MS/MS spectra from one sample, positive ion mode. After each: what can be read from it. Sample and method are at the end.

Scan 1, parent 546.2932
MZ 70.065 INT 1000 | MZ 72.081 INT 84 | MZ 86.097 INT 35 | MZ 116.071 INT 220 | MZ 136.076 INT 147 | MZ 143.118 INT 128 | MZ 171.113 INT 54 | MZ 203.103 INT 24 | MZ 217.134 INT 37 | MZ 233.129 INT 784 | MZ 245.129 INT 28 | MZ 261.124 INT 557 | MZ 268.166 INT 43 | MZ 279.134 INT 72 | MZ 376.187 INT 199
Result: [M+H]+ of C27H39N5O7; a weak lead is CC(N)C(=O)NC(C(=O)N1CCCC1C(=O)NC(Cc1ccc(O)cc1)C(=O)N1CCCC1C(=O)O)C(C)C or something close to it. Retention time: 4.6 min.
Peaks: 70.065 = C4H8N+; 72.081 = C4H10N+; 116.071 = C5H10NO2+; 136.076 = C8H10NO+; 143.118 = C7H15N2O+; 171.113 = C8H15N2O2+; 233.129 = C13H17N2O2+; 261.124 = C14H17N2O3+; 268.166 = C13H22N3O3+; 279.134 = C14H19N2O4+; 376.187 = C19H26N3O5+ (C8H14N2O2 lost)
Ranked candidates for C27H39N5O7 [M+H]+: 0.58 CC(N)C(=O)NC(C(=O)N1CCCC1C(=O)NC(Cc1ccc(O)cc1)C(=O)N1CCCC1C(=O)O)C(C)C; 0.42 something else

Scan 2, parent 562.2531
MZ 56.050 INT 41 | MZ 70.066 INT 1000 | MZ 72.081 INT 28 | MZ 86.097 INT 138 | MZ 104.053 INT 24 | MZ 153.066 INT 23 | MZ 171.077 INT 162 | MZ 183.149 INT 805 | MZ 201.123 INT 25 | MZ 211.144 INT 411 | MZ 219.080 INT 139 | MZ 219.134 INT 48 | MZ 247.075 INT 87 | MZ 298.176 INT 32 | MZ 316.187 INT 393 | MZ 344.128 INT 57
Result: C23H40N5O9S+; most likely C23H39N5O9S as [M+H]+. No structure assigned. Likely class: Polypeptides. Retention time: 4.3 min.
Peaks: 56.050 = C3H6N+; 70.066 = C4H8N+; 86.097 = C5H12N+; 171.077 = C7H11N2O3+; 183.149 = C10H19N2O+; 211.144 = C11H19N2O2+; 219.134 = C9H19N2O4+; 316.187 = C14H26N3O5+; 344.128 = C14H22N3O5S+
Ranked candidates for C23H39N5O9S [M+H]+: 0.11 CSCCC(NC(=O)C(N)CC(=O)O)C(=O)N1CCCC1C(=O)NC(CC(C)C)C(=O)NC(CO)C(=O)O (in silico); 0.89 something else

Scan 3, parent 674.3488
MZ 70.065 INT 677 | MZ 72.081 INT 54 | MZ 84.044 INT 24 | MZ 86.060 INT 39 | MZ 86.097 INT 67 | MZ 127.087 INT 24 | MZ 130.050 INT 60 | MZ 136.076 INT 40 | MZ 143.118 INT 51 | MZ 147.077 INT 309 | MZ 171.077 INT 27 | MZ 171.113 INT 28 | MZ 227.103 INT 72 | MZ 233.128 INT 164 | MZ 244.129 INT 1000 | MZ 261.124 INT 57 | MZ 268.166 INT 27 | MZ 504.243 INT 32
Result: [M+H]+ of C32H47N7O9; a weak lead is CC(N)C(=O)NC(C(=O)N1CCCC1C(=O)NC(Cc1ccc(O)cc1)C(=O)N1CCCC1C(=O)NC(CCC(N)=O)C(=O)O)C(C)C or something close to it. Likely class: Carboxylic acids and derivatives. Retention time: 4.4 min.
Peaks: 70.065 = C4H8N+; 72.081 = C4H10N+; 86.097 = C5H12N+; 130.050 = C5H8NO3+; 143.118 = C7H15N2O+; 147.077 = C5H11N2O3+; 227.103 = C10H15N2O4+; 233.128 = C13H17N2O2+; 244.129 = C10H18N3O4+; 261.124 = C14H17N2O3+
Ranked candidates for C32H47N7O9 [M+H]+: 0.38 CC(N)C(=O)NC(C(=O)N1CCCC1C(=O)NC(Cc1ccc(O)cc1)C(=O)N1CCCC1C(=O)NC(CCC(N)=O)C(=O)O)C(C)C; 0.62 something else

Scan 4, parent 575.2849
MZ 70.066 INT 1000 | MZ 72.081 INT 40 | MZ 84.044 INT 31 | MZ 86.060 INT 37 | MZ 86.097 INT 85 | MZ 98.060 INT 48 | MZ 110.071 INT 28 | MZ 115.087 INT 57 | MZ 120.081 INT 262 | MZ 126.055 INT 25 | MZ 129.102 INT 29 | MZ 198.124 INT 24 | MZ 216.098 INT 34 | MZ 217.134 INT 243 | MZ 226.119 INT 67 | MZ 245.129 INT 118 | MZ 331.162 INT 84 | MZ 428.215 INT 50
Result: Likely NC(=O)CCC(NC(=O)C1CCCN1C(=O)C1CCCN1C(=O)C(N)Cc1ccccc1)C(=O)NC(CO)C(=O)O or a close isomer (C27H38N6O8, [M+H]+). Likely class: Polypeptides. Retention time: 4.1 min.
Peaks: 70.066 = C4H8N+; 86.097 = C5H12N+; 98.060 = C5H8NO+; 115.087 = C5H11N2O+; 120.081 = C8H10N+; 217.134 = C13H17N2O+; 226.119 = C10H16N3O3+; 245.129 = C14H17N2O2+; 331.162 = C13H23N4O6+; 428.215 = C18H30N5O7+ (C9H9NO lost)
Ranked candidates for C27H38N6O8 [M+H]+: 0.73 NC(=O)CCC(NC(=O)C1CCCN1C(=O)C1CCCN1C(=O)C(N)Cc1ccccc1)C(=O)NC(CO)C(=O)O; 0.27 something else

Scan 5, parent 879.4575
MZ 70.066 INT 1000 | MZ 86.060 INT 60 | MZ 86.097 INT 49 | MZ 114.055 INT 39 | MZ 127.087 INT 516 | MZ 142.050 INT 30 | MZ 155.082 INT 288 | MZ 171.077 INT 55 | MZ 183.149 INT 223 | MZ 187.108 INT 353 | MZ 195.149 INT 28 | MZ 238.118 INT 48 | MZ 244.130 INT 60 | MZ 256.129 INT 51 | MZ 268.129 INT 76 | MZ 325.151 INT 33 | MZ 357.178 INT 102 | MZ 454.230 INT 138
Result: Ion formula probably C39H63N10O13+. Retention time: 4.4 min.
Peaks: 70.066 = C4H8N+; 86.060 = C4H8NO+; 86.097 = C5H12N+; 127.087 = C6H11N2O+; 155.082 = C7H11N2O2+; 171.077 = C7H11N2O3+; 183.149 = C10H19N2O+; 187.108 = C8H15N2O3+; 238.118 = C11H16N3O3+; 256.129 = C11H18N3O4+; 268.129 = C12H18N3O4+

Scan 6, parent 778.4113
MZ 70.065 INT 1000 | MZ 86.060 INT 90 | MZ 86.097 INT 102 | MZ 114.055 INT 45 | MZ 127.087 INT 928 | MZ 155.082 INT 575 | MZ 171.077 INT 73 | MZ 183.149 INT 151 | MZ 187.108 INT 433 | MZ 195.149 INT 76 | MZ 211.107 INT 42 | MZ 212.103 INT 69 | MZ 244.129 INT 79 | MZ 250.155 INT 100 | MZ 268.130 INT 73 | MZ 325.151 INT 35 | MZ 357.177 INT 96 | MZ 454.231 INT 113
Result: C35H56N9O11+; most likely C35H55N9O11 as [M+H]+. No structure assigned. Likely class: Polypeptides. Retention time: 4.2 min.
Peaks: 70.065 = C4H8N+; 86.060 = C4H8NO+; 86.097 = C5H12N+; 114.055 = C5H8NO2+; 127.087 = C6H11N2O+; 155.082 = C7H11N2O2+; 171.077 = C7H11N2O3+; 183.149 = C10H19N2O+; 187.108 = C8H15N2O3+; 195.149 = C11H19N2O+; 211.107 = C10H15N2O3+; 212.103 = C9H14N3O3+; 244.129 = C10H18N3O4+; 250.155 = C13H20N3O2+
Ranked candidates for C35H55N9O11 [M+H]+: 0.11 CC(C)CC(NC(=O)C1CCCN1C(=O)CN)C(=O)NCC(=O)N1CCCC1C(=O)N1CC(O)CC1C(=O)NCC(=O)N1CCCC1C(=O)NC(C)C(=O)O (in silico); 0.89 something else

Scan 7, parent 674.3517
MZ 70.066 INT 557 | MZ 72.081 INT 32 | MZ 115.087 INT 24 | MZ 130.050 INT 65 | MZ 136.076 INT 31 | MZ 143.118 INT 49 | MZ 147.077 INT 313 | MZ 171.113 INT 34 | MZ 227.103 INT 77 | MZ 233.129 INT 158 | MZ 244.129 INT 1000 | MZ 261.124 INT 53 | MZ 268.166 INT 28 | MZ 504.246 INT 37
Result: [M+H]+ of C32H47N7O9; a weak lead is CC(N)C(=O)NC(C(=O)N1CCCC1C(=O)NC(Cc1ccc(O)cc1)C(=O)N1CCCC1C(=O)NC(CCC(N)=O)C(=O)O)C(C)C or something close to it. Retention time: 4.3 min.
Peaks: 70.066 = C4H8N+; 130.050 = C5H8NO3+; 143.118 = C7H15N2O+; 147.077 = C5H11N2O3+; 227.103 = C10H15N2O4+; 233.129 = C13H17N2O2+; 244.129 = C10H18N3O4+; 261.124 = C14H17N2O3+
Ranked candidates for C32H47N7O9 [M+H]+: 0.38 CC(N)C(=O)NC(C(=O)N1CCCC1C(=O)NC(Cc1ccc(O)cc1)C(=O)N1CCCC1C(=O)NC(CCC(N)=O)C(=O)O)C(C)C; 0.62 something else

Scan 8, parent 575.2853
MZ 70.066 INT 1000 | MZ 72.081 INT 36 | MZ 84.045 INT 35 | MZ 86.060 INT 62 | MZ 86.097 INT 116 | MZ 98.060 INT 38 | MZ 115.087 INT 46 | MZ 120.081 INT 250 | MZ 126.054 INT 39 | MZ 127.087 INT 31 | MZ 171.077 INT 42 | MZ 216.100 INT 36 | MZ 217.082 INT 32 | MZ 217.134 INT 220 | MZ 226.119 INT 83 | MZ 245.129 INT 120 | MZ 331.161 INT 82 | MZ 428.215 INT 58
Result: Ion formula probably C27H39N6O8+. A better scan would help confirm this. Retention time: 4.2 min.
Peaks: 70.066 = C4H8N+; 86.060 = C4H8NO+; 86.097 = C5H12N+; 115.087 = C5H11N2O+; 120.081 = C8H10N+; 171.077 = C7H11N2O3+; 217.134 = C13H17N2O+; 226.119 = C10H16N3O3+; 245.129 = C14H17N2O2+; 331.161 = C13H23N4O6+; 428.215 = C18H30N5O7+ (C9H9NO lost)
Ranked candidates for C27H38N6O8 [M+H]+: 0.45 NC(=O)CCC(NC(=O)C1CCCN1C(=O)C1CCCN1C(=O)C(N)Cc1ccccc1)C(=O)NC(CO)C(=O)O; 0.55 something else

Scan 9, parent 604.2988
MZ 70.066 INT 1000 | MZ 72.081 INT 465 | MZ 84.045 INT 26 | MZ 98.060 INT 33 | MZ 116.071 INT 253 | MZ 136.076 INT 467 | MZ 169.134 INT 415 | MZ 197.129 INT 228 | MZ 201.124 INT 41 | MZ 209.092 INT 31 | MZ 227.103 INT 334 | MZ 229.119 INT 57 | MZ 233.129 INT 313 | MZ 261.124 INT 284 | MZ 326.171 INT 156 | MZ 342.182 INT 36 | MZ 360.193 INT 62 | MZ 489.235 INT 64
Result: [M+H]+ of C29H41N5O9; a weak lead is beta-casochemotide-1, CC(C)C(NC(=O)C1CCCN1C(=O)C(N)Cc1ccc(O)cc1)C(=O)NC(CCC(=O)O)C(=O)N1CCCC1C(=O)O or something close to it. Likely class: Polypeptides. Retention time: 4.6 min.
Peaks: 70.066 = C4H8N+; 72.081 = C4H10N+; 116.071 = C5H10NO2+; 136.076 = C8H10NO+; 169.134 = C9H17N2O+; 197.129 = C10H17N2O2+; 201.124 = C9H17N2O3+; 227.103 = C10H15N2O4+; 229.119 = C10H17N2O4+; 233.129 = C13H17N2O2+; 261.124 = C14H17N2O3+; 326.171 = C15H24N3O5+; 360.193 = C19H26N3O4+; 489.235 = C24H33N4O7+ (C5H9NO2 lost)
Ranked candidates for C29H41N5O9 [M+H]+: 0.49 beta-casochemotide-1, CC(C)C(NC(=O)C1CCCN1C(=O)C(N)Cc1ccc(O)cc1)C(=O)NC(CCC(=O)O)C(=O)N1CCCC1C(=O)O; 0.51 something else

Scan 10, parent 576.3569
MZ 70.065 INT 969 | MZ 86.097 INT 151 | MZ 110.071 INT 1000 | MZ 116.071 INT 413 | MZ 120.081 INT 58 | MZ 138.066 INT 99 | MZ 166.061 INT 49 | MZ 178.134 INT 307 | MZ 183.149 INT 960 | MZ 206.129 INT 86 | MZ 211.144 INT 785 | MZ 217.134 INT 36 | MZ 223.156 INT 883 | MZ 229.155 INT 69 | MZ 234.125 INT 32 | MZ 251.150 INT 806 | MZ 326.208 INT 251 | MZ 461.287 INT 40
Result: Low-mass fragments fit 138.066 C6H8N3O+, 120.081 C8H10N+, 116.071 C5H10NO2+, 110.071 C5H8N3+, 86.097 C5H12N+, 70.065 C4H8N+. Formula: undetermined. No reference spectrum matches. Retention time: 4.6 min.

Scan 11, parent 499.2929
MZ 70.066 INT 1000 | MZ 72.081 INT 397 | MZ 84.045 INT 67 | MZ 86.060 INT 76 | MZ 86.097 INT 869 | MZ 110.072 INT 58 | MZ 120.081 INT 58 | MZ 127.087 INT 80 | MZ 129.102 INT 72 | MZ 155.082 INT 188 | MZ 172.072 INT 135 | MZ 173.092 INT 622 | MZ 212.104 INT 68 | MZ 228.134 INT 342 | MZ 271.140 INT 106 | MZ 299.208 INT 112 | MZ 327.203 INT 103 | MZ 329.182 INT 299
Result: Low-mass fragments fit 173.092 C7H13N2O3+, 172.072 C6H10N3O3+, 155.082 C7H11N2O2+, 129.102 C6H13N2O+, 127.087 C6H11N2O+, 120.081 C8H10N+, 86.097 C5H12N+, 86.060 C4H8NO+, 84.045 C4H6NO+, 72.081 C4H10N+, 70.066 C4H8N+. Formula: undetermined. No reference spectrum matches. Retention time: 4.5 min.

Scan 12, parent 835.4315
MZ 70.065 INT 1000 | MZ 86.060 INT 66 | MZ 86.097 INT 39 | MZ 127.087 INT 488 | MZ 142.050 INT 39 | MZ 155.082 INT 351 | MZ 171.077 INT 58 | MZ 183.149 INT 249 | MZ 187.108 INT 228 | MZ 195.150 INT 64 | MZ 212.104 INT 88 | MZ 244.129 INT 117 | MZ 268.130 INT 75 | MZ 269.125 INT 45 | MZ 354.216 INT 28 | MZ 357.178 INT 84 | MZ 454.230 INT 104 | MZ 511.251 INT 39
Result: C37H59N10O12+; most likely C37H58N10O12 as [M+H]+. No structure assigned. Retention time: 4.2 min.
Peaks: 70.065 = C4H8N+; 86.060 = C4H8NO+; 127.087 = C6H11N2O+; 155.082 = C7H11N2O2+; 171.077 = C7H11N2O3+; 183.149 = C10H19N2O+; 187.108 = C8H15N2O3+; 195.150 = C11H19N2O+; 244.129 = C10H18N3O4+

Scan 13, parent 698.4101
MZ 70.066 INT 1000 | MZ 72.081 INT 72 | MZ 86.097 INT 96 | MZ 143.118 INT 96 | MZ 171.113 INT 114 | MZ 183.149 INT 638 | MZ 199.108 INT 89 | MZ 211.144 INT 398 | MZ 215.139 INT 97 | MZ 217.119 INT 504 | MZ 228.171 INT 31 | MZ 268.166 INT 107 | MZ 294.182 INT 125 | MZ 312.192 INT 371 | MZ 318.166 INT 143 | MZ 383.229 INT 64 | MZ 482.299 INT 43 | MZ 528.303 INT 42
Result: C32H56N7O10+; most likely C32H55N7O10 as [M+H]+. No structure assigned. Retention time: 4.4 min.
Peaks: 70.066 = C4H8N+; 72.081 = C4H10N+; 86.097 = C5H12N+; 143.118 = C7H15N2O+; 171.113 = C8H15N2O2+; 183.149 = C10H19N2O+; 199.108 = C9H15N2O3+; 211.144 = C11H19N2O2+; 215.139 = C10H19N2O3+; 217.119 = C9H17N2O4+; 268.166 = C13H22N3O3+; 294.182 = C15H24N3O3+; 528.303 = C24H42N5O8+ (C8H14N2O2 lost)

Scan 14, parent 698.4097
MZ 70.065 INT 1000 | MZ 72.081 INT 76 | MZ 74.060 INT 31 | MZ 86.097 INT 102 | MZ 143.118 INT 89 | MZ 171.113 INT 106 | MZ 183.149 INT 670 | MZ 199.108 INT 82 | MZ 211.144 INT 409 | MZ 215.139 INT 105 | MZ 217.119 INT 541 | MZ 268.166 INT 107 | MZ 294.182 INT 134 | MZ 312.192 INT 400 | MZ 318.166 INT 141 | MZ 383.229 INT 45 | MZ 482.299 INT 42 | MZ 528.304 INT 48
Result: C32H56N7O10+; most likely C32H55N7O10 as [M+H]+. No structure assigned. Retention time: 4.5 min.
Peaks: 70.065 = C4H8N+; 72.081 = C4H10N+; 86.097 = C5H12N+; 143.118 = C7H15N2O+; 171.113 = C8H15N2O2+; 183.149 = C10H19N2O+; 199.108 = C9H15N2O3+; 211.144 = C11H19N2O2+; 215.139 = C10H19N2O3+; 217.119 = C9H17N2O4+; 268.166 = C13H22N3O3+; 294.182 = C15H24N3O3+; 528.304 = C24H42N5O8+ (C8H14N2O2 lost)

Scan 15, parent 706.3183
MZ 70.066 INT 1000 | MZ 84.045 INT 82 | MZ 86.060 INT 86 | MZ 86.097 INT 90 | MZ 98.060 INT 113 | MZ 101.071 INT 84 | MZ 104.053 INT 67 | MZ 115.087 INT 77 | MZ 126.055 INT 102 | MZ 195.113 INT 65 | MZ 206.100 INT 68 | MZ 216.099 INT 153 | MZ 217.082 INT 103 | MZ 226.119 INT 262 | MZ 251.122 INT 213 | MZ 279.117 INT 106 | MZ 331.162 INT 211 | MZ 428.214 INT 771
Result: Low-mass fragments fit 126.055 C6H8NO2+, 115.087 C5H11N2O+, 101.071 C4H9N2O+, 98.060 C5H8NO+, 86.097 C5H12N+, 86.060 C4H8NO+, 84.045 C4H6NO+, 70.066 C4H8N+. Formula: undetermined. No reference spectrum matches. Retention time: 4.6 min.

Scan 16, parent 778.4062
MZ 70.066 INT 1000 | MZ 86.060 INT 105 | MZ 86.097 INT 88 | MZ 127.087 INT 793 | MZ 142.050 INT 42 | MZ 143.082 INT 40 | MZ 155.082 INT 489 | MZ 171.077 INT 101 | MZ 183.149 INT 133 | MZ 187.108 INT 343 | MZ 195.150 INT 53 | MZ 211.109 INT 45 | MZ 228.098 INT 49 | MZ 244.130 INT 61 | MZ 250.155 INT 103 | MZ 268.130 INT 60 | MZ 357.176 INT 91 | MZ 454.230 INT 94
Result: C35H56N9O11+; most likely C35H55N9O11 as [M+H]+. No structure assigned. Likely class: Polypeptides. Retention time: 4.2 min.
Peaks: 70.066 = C4H8N+; 86.060 = C4H8NO+; 86.097 = C5H12N+; 127.087 = C6H11N2O+; 142.050 = C6H8NO3+; 143.082 = C6H11N2O2+; 155.082 = C7H11N2O2+; 171.077 = C7H11N2O3+; 183.149 = C10H19N2O+; 187.108 = C8H15N2O3+; 195.150 = C11H19N2O+; 211.109 = C10H15N2O3+; 228.098 = C9H14N3O4+; 244.130 = C10H18N3O4+; 250.155 = C13H20N3O2+
Ranked candidates for C35H55N9O11 [M+H]+: 0.11 CC(C)CC(NC(=O)C1CCCN1C(=O)CN)C(=O)NCC(=O)N1CCCC1C(=O)N1CC(O)CC1C(=O)NCC(=O)N1CCCC1C(=O)NC(C)C(=O)O (in silico); 0.89 something else

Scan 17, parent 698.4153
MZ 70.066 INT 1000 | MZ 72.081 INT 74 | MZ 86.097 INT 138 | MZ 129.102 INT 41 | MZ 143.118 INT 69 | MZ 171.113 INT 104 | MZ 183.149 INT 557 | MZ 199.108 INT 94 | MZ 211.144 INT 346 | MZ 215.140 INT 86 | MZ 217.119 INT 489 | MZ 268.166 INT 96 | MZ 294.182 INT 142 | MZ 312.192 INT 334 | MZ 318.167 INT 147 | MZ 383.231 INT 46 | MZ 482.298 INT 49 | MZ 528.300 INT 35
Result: Low-mass fragments fit 171.113 C8H15N2O2+, 143.118 C7H15N2O+, 86.097 C5H12N+, 72.081 C4H10N+, 70.066 C4H8N+. Formula: undetermined. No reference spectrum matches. Retention time: 4.5 min.

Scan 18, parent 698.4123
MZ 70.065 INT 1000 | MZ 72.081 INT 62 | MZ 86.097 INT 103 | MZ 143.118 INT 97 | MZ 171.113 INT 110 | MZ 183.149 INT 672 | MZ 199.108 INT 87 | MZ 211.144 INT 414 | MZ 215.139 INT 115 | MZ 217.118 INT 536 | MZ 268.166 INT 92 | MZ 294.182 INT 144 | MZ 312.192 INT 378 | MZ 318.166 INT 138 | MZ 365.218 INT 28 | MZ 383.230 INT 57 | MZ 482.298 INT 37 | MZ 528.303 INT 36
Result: C32H56N7O10+; most likely C32H55N7O10 as [M+H]+. No structure assigned. Retention time: 4.5 min.
Peaks: 70.065 = C4H8N+; 72.081 = C4H10N+; 86.097 = C5H12N+; 143.118 = C7H15N2O+; 171.113 = C8H15N2O2+; 183.149 = C10H19N2O+; 199.108 = C9H15N2O3+; 211.144 = C11H19N2O2+; 215.139 = C10H19N2O3+; 217.118 = C9H17N2O4+; 268.166 = C13H22N3O3+; 294.182 = C15H24N3O3+; 312.192 = C15H26N3O4+; 383.230 = C18H31N4O5+

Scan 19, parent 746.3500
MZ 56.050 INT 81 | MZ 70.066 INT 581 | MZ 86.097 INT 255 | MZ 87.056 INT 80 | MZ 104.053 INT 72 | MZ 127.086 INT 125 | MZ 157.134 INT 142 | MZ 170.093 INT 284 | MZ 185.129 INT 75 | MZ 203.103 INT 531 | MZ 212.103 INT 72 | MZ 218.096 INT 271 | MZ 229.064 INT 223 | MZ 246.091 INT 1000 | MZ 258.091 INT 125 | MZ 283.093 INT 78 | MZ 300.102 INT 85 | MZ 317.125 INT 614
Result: C30H52N9O11S+; most likely C30H51N9O11S as [M+H]+. No structure assigned. Retention time: 4.1 min.
Peaks: 56.050 = C3H6N+; 70.066 = C4H8N+; 86.097 = C5H12N+; 87.056 = C3H7N2O+; 104.053 = C4H10NS+; 127.086 = C6H11N2O+; 157.134 = C8H17N2O+; 170.093 = C7H12N3O2+; 185.129 = C9H17N2O2+; 203.103 = C8H15N2O4+
Ranked candidates for C30H51N9O11S [M+H]+: 0.13 CSCCC(NC(=O)C(N)CC(N)=O)C(=O)NC(C)C(=O)NC(CC(C)C)C(=O)NC(CC(N)=O)C(=O)N1CCCC1C(=O)NC(CO)C(=O)O (in silico); 0.87 something else

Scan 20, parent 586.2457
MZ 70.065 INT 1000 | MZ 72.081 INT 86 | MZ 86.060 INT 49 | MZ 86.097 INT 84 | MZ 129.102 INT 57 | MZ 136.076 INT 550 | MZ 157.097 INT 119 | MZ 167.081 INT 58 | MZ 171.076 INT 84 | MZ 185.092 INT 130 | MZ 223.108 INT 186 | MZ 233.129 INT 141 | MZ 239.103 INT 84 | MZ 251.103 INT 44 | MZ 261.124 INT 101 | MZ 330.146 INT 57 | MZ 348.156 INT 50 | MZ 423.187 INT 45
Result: Candidate ion formulas, none certain: C22H40N3O15+, score 0.67. If right, neutral C22H39N3O15, [M+H]+. If C22H40N3O15+: peaks explained: 423.187 C18H31O11+, 261.124 C14H17N2O3+, 251.103 C12H15N2O4+, 239.103 C11H15N2O4+, 233.129 C13H17N2O2+, 223.108 C11H15N2O3+, 185.092 C8H13N2O3+, 171.076 C7H11N2O3+, 167.081 C8H11N2O2+, 157.097 C7H13N2O2+, 136.076 C8H10NO+, 129.102 C6H13N2O+, 86.097 C5H12N+, 86.060 C4H8NO+, 72.081 C4H10N+, 70.065 C4H8N+. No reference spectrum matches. Retention time: 4.1 min.

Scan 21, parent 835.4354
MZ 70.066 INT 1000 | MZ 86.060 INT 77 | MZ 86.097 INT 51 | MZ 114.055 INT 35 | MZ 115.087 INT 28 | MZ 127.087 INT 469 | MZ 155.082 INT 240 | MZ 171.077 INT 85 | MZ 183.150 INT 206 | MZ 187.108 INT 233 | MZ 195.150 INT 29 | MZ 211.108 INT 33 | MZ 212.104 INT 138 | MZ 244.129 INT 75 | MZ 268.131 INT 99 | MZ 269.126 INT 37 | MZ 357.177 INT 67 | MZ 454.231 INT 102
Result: C37H59N10O12+; most likely C37H58N10O12 as [M+H]+. No structure assigned. Retention time: 4.3 min.
Peaks: 70.066 = C4H8N+; 86.060 = C4H8NO+; 86.097 = C5H12N+; 127.087 = C6H11N2O+; 155.082 = C7H11N2O2+; 171.077 = C7H11N2O3+; 183.150 = C10H19N2O+; 187.108 = C8H15N2O3+; 212.104 = C9H14N3O3+; 244.129 = C10H18N3O4+

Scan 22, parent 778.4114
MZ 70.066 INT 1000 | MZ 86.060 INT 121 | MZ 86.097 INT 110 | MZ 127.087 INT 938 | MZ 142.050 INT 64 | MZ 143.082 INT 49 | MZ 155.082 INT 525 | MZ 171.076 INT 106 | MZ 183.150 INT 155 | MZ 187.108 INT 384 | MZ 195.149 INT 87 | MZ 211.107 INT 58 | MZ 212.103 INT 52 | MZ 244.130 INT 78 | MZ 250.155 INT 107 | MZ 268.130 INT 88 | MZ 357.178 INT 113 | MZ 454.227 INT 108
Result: C35H56N9O11+; most likely C35H55N9O11 as [M+H]+. No structure assigned. Likely class: Polypeptides. Retention time: 4.4 min.
Peaks: 70.066 = C4H8N+; 86.060 = C4H8NO+; 86.097 = C5H12N+; 127.087 = C6H11N2O+; 142.050 = C6H8NO3+; 143.082 = C6H11N2O2+; 155.082 = C7H11N2O2+; 171.076 = C7H11N2O3+; 183.150 = C10H19N2O+; 187.108 = C8H15N2O3+; 195.149 = C11H19N2O+; 211.107 = C10H15N2O3+; 212.103 = C9H14N3O3+; 250.155 = C13H20N3O2+; 454.227 = C15H32N7O9+
Ranked candidates for C35H55N9O11 [M+H]+: 0.11 CC(C)CC(NC(=O)C1CCCN1C(=O)CN)C(=O)NCC(=O)N1CCCC1C(=O)N1CC(O)CC1C(=O)NCC(=O)N1CCCC1C(=O)NC(C)C(=O)O (in silico); 0.89 something else

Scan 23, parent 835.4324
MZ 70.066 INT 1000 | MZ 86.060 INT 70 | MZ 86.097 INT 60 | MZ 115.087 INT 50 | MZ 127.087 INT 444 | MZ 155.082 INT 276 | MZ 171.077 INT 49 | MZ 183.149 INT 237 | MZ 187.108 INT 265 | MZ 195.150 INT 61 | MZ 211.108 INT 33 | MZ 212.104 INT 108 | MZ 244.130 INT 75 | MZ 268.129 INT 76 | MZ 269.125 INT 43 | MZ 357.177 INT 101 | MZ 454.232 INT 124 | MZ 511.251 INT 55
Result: C37H59N10O12+; most likely C37H58N10O12 as [M+H]+. No structure assigned. Retention time: 4.3 min.
Peaks: 70.066 = C4H8N+; 86.060 = C4H8NO+; 86.097 = C5H12N+; 115.087 = C5H11N2O+; 127.087 = C6H11N2O+; 155.082 = C7H11N2O2+; 171.077 = C7H11N2O3+; 183.149 = C10H19N2O+; 187.108 = C8H15N2O3+; 195.150 = C11H19N2O+; 212.104 = C9H14N3O3+; 244.130 = C10H18N3O4+; 268.129 = C12H18N3O4+

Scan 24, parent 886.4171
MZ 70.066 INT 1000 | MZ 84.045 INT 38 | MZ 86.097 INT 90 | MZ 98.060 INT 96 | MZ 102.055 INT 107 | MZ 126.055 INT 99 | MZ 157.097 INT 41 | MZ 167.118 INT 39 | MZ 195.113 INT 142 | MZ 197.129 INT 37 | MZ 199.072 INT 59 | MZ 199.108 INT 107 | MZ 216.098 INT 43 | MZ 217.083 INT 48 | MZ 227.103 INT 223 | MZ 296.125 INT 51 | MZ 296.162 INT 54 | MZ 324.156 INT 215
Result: Low-mass fragments fit 126.055 C6H8NO2+, 102.055 C4H8NO2+, 98.060 C5H8NO+, 86.097 C5H12N+, 70.066 C4H8N+. Formula: undetermined. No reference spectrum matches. Retention time: 4.3 min.

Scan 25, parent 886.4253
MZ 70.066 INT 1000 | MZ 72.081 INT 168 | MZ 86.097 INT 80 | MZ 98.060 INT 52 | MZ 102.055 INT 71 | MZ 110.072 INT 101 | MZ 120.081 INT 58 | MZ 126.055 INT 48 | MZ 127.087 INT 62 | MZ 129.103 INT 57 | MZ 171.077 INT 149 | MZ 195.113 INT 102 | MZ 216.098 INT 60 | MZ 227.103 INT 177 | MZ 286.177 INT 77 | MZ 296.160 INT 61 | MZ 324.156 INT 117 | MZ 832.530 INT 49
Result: Low-mass fragments fit 171.077 C7H11N2O3+, 129.103 C6H13N2O+, 127.087 C6H11N2O+, 120.081 C8H10N+, 110.072 C5H8N3+, 102.055 C4H8NO2+, 98.060 C5H8NO+, 86.097 C5H12N+, 72.081 C4H10N+, 70.066 C4H8N+. Formula: undetermined. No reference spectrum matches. Retention time: 4.4 min.

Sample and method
Instrument: Q Exactive
Time: 72 h
Treatment: no food extract (control)
Extract: C18 SPE, methanol-water (1:1)
Medium: PSB
Run type: medium control
Method: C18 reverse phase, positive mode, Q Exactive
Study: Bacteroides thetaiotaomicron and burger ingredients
